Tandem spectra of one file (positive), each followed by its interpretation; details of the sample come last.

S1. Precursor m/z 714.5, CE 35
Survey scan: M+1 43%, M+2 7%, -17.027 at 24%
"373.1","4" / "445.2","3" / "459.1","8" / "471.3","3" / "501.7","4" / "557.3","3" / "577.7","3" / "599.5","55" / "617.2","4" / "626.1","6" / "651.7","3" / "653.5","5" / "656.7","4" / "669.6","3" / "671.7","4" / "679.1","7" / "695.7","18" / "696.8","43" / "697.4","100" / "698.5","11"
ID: Ion formula probably C39H73NO8P+. This spectrum alone may not be enough to confirm it. Retention time: 3369 s.

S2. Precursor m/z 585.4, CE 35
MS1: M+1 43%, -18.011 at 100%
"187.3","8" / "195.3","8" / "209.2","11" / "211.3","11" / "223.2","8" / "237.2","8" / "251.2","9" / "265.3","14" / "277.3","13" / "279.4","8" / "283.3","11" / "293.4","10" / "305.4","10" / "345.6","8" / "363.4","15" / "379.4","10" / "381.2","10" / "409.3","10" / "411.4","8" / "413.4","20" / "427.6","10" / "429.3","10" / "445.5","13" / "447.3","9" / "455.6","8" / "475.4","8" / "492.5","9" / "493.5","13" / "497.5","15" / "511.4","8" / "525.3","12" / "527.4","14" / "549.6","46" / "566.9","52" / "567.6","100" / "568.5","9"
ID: Ion formula probably C40H57O3+. This spectrum alone may not be enough to confirm it. Retention time: 3383 s.

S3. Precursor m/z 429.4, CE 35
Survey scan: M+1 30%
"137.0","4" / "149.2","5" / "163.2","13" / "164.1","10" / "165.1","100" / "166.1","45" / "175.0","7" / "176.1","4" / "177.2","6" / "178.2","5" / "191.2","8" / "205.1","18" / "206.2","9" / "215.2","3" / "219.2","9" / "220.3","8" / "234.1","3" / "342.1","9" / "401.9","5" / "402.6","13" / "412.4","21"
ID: Ion formula probably C29H49O2+. This spectrum alone may not be enough to confirm it. Retention time: 3353 s.

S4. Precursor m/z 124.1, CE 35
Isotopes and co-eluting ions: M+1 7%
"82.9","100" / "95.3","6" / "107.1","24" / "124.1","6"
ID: Ion formula probably C6H10N3+. This spectrum alone may not be enough to confirm it. Retention time: 3379 s.

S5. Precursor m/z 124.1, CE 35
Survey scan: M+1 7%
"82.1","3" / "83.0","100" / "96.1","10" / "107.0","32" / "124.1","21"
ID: Ion formula probably C6H10N3+. This spectrum alone may not be enough to confirm it. Retention time: 3364 s.

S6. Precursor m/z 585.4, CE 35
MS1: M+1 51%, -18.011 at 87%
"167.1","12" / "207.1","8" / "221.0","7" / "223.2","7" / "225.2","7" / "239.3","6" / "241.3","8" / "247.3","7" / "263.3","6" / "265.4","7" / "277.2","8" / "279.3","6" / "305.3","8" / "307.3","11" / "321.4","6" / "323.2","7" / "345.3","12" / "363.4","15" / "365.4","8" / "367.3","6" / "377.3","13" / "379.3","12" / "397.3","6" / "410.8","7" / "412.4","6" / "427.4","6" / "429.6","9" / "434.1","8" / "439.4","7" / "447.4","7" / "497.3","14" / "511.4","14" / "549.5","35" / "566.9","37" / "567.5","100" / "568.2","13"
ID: Ion formula probably C40H57O3+. This spectrum alone may not be enough to confirm it. Retention time: 3399 s.

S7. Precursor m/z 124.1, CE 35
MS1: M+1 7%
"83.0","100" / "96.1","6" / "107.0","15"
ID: Ion formula probably C6H10N3+. This spectrum alone may not be enough to confirm it. Retention time: 3366 s.

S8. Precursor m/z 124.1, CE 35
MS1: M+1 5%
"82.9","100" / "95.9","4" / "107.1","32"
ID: Ion formula probably C6H10N3+. This spectrum alone may not be enough to confirm it. Retention time: 3369 s.

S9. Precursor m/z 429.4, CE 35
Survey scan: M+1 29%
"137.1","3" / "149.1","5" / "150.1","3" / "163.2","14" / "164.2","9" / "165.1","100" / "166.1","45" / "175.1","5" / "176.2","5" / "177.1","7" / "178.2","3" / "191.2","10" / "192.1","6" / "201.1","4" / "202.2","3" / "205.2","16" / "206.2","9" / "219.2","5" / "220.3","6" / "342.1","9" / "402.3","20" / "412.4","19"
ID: Ion formula probably C29H49O2+. This spectrum alone may not be enough to confirm it. Retention time: 3348 s.

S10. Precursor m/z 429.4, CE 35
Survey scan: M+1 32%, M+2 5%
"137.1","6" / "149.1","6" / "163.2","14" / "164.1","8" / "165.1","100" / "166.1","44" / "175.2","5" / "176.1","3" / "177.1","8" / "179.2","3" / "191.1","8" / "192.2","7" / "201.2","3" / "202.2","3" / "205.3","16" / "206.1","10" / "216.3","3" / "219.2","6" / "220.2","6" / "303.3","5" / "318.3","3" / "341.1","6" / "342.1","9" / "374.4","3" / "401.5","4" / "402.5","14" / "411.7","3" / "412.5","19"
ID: Ion formula probably C29H49O2+. This spectrum alone may not be enough to confirm it. Retention time: 3355 s.

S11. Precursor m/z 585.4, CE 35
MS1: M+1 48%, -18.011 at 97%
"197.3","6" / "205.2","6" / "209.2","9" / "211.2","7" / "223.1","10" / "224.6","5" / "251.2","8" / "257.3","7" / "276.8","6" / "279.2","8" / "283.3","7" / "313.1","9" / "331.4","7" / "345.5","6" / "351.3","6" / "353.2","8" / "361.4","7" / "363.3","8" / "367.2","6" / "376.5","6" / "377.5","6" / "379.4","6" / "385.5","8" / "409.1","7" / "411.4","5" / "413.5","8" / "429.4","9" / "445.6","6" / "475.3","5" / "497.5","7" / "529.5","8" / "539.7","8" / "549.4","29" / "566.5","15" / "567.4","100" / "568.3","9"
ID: Ion formula probably C40H57O3+. This spectrum alone may not be enough to confirm it. Retention time: 3397 s.

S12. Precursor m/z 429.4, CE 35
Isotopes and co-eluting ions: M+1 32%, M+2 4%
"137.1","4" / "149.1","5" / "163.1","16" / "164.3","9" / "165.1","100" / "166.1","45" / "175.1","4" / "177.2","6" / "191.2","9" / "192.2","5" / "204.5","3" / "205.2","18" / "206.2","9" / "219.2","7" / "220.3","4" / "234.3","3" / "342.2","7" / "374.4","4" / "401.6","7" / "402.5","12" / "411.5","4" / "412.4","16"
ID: Ion formula probably C29H49O2+. This spectrum alone may not be enough to confirm it. Retention time: 3350 s.

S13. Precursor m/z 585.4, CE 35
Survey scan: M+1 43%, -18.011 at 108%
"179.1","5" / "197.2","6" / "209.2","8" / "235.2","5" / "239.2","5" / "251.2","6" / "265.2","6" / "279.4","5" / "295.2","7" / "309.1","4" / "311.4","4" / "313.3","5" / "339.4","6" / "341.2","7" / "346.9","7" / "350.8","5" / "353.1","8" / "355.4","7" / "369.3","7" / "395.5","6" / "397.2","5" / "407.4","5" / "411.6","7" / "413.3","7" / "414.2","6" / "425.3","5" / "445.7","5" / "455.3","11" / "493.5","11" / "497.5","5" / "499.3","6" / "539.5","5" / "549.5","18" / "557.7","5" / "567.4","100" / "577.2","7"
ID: Ion formula probably C40H57O3+. This spectrum alone may not be enough to confirm it. Retention time: 3377 s.

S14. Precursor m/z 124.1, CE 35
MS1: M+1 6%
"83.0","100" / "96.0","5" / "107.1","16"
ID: Ion formula probably C6H10N3+. This spectrum alone may not be enough to confirm it. Retention time: 3360 s.

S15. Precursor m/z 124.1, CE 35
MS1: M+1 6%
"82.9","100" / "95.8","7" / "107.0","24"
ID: Ion formula probably C6H10N3+. This spectrum alone may not be enough to confirm it. Retention time: 3358 s.

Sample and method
Listed for the study as a whole: Medicago truncatula, blank sample
Acquired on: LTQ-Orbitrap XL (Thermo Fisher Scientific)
Run details: cultivar: Jemalong A17; tissue: shoot; treatment: 15N-labeled; organism: Medicago truncatula
Study: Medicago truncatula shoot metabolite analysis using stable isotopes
